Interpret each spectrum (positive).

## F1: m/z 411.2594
70.0650,21 C4H8N+
72.0806,8 C4H10N+
116.0703,14 C5H10NO2+
171.1488,4 C9H19N2O+
213.1230,100 C10H17N2O3+
What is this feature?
Likely CC(C)C(N)C(=O)NC(C(=O)N1CCCC1C(=O)N1CCCC1C(=O)O)C(C)C or a close isomer (C20H34N4O5, [M+H]+). Class: Polypeptides. RT 84 s.
Structure candidates for C20H34N4O5 [M+H]+, most likely first: CC(C)C(N)C(=O)NC(C(=O)N1CCCC1C(=O)N1CCCC1C(=O)O)C(C)C, p=0.76; none of these, p=0.24

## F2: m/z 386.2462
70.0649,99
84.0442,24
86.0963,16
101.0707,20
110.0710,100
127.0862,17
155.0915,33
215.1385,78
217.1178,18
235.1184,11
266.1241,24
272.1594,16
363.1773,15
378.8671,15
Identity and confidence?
Candidate ion formulas, none certain: C19H36N3O3S+ 0.08. By mass alone: 127.0862 C6H11N2O+, 110.0710 C5H8N3+, 101.0707 C4H9N2O+, 86.0963 C5H12N+, 84.0442 C4H6NO+, 70.0649 C4H8N+. RT 90 s.

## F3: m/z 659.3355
72.0805,18 C4H10N+
86.0965,7 C5H12N+
132.0762,14 C4H10N3O2+
157.0967,5 C7H13N2O2+
171.1118,14 C8H15N2O2+
217.1323,6 C13H17N2O+
226.0822,8
245.1134,20
258.1089,9
271.1398,4 C11H19N4O4+
314.0988,5
355.1260,8 C15H15N8O3+
373.1363,5
659.3359,100 precursor
What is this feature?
Ion C27H47N8O11+, likely [M+H]+ of C27H46N8O11; structure open. RT 97 s.

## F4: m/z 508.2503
70.0645,4 C4H8N+
110.0711,100 C5H8N3+
156.0768,5 C6H10N3O2+
227.1132,13
508.2498,75 precursor
Best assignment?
Ion formula C22H34N7O7+; adduct and structure open. A better scan would help confirm this. RT 89 s.

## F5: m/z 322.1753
72.0806,23 C4H10N+
120.0805,100 C8H10N+
219.1490,45 C13H19N2O+
223.1072,37 C11H15N2O3+ loss of C5H9NO
247.1432,29 C14H19N2O2+ loss of C2H5NO2
322.1765,5 precursor
Best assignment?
Likely Val-Phe-Gly, CC(C)C(N)C(=O)NC(Cc1ccccc1)C(=O)NCC(=O)O or a close isomer (C16H23N3O4, [M+H]+). Class: Polypeptides. RT 68 s.
Structure candidates for C16H23N3O4 [M+H]+, most likely first: Val-Phe-Gly, CC(C)C(N)C(=O)NC(Cc1ccccc1)C(=O)NCC(=O)O, p=0.78; none of these, p=0.22

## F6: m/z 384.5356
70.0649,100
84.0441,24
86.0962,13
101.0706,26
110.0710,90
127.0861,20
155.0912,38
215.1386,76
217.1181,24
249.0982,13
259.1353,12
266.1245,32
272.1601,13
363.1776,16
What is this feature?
By mass alone: 127.0861 C6H11N2O+, 110.0710 C5H8N3+, 101.0706 C4H9N2O+, 86.0962 C5H12N+, 84.0441 C4H6NO+, 70.0649 C4H8N+. RT 92 s.

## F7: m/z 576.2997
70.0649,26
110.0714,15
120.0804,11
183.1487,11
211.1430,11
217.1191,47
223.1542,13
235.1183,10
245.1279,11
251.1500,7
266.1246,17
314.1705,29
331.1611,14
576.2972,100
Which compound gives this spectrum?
By mass alone: 120.0804 C8H10N+, 110.0714 C5H8N3+, 70.0649 C4H8N+. RT 86 s.

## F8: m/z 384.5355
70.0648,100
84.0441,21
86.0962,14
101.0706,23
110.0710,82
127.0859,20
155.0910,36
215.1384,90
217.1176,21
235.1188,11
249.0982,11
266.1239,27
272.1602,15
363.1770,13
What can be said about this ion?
By mass alone: 110.0710 C5H8N3+, 101.0706 C4H9N2O+, 86.0962 C5H12N+, 84.0441 C4H6NO+, 70.0648 C4H8N+. RT 95 s.

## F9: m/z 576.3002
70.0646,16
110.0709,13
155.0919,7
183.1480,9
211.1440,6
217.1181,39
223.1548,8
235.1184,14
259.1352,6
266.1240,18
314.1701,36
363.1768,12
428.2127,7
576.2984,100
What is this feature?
By mass alone: 110.0709 C5H8N3+, 70.0646 C4H8N+. RT 87 s.

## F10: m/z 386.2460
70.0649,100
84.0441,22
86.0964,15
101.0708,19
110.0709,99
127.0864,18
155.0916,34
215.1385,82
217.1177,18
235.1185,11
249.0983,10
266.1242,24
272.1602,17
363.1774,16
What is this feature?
By mass alone: 127.0864 C6H11N2O+, 110.0709 C5H8N3+, 101.0708 C4H9N2O+, 86.0964 C5H12N+, 84.0441 C4H6NO+, 70.0649 C4H8N+. RT 91 s.

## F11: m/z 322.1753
72.0805,23 C4H10N+
84.9595,4
120.0804,100 C8H10N+
219.1487,46 C13H19N2O+
223.1078,37 C11H15N2O3+ loss of C5H9NO
247.1440,28 C14H19N2O2+ loss of C2H5NO2
281.0815,6
322.1766,8 precursor
What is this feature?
Likely Val-Phe-Gly, CC(C)C(N)C(=O)NC(Cc1ccccc1)C(=O)NCC(=O)O or a close isomer (C16H23N3O4, [M+H]+). Class: Polypeptides. RT 66 s.
Structure candidates for C16H23N3O4 [M+H]+, most likely first: Val-Phe-Gly, CC(C)C(N)C(=O)NC(Cc1ccccc1)C(=O)NCC(=O)O, p=0.77; none of these, p=0.23

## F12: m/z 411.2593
70.0646,16 C4H8N+
72.0805,6 C4H10N+
116.0703,10 C5H10NO2+
171.1488,5 C9H19N2O+
213.1227,100 C10H17N2O3+
411.2595,2 precursor
What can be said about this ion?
Likely CC(C)C(N)C(=O)NC(C(=O)N1CCCC1C(=O)N1CCCC1C(=O)O)C(C)C or a close isomer (C20H34N4O5, [M+H]+). RT 85 s.
Structure candidates for C20H34N4O5 [M+H]+, most likely first: CC(C)C(N)C(=O)NC(C(=O)N1CCCC1C(=O)N1CCCC1C(=O)O)C(C)C, p=0.76; none of these, p=0.24

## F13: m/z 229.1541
70.0649,23 C4H8N+
84.0440,6 C4H6NO+
116.0703,76 C5H10NO2+
125.0707,34 C6H9N2O+
181.0967,100 C9H13N2O2+ loss of C2H8O
229.1543,27 precursor
What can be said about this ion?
Ion C11H21N2O3+, likely [M+H]+ of C11H20N2O3; structure open. RT 77 s.

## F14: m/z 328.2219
70.0649,40 C4H8N+
86.0963,72 C5H12N+
116.0703,100 C5H10NO2+
129.1017,3
185.1648,58 C10H21N2O+
213.1593,49 C11H21N2O2+
229.1545,29 C11H21N2O3+ loss of C5H9NO
328.2227,17 precursor
Best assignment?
[M+H]+ of C16H29N3O4; a weak lead is Leu-Val-Pro, CC(C)CC(N)C(=O)NC(C(=O)N1CCCC1C(=O)O)C(C)C or something close to it. RT 97 s.
Structure candidates for C16H29N3O4 [M+H]+, most likely first: Ile-Val-Pro, CCC(C)C(N)C(=O)NC(C(=O)N1CCCC1C(=O)O)C(C)C, p=0.10; Val-Ile-Pro, CCC(C)C(NC(=O)C(N)C(C)C)C(=O)N1CCCC1C(=O)O, p=0.08; Leu-Val-Pro, CC(C)CC(N)C(=O)NC(C(=O)N1CCCC1C(=O)O)C(C)C, p=0.06; Val-Leu-Pro, CC(C)CC(NC(=O)C(N)C(C)C)C(=O)N1CCCC1C(=O)O, p=0.04; none of these, p=0.72

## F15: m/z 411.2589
70.0649,17 C4H8N+
116.0710,12 C5H10NO2+
171.1502,4
213.1235,100 C10H17N2O3+
What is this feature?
Likely CC(C)C(N)C(=O)NC(C(=O)N1CCCC1C(=O)N1CCCC1C(=O)O)C(C)C or a close isomer (C20H34N4O5, [M+H]+). RT 71 s.
Structure candidates for C20H34N4O5 [M+H]+, most likely first: CC(C)C(N)C(=O)NC(C(=O)N1CCCC1C(=O)N1CCCC1C(=O)O)C(C)C, p=0.75; none of these, p=0.25

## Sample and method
MS platform: impact II
Preparation in this study: Culture extracts by ethyl acetate or SPE, LC-MS/MS on a Bruker impact II QTOF, centroided mzXML, feature-based molecular networking with MZmine 2.
This injection: treatment: untreated control; run type: medium control; medium: LB; time: 24 h; extract: solid-phase extraction
Project: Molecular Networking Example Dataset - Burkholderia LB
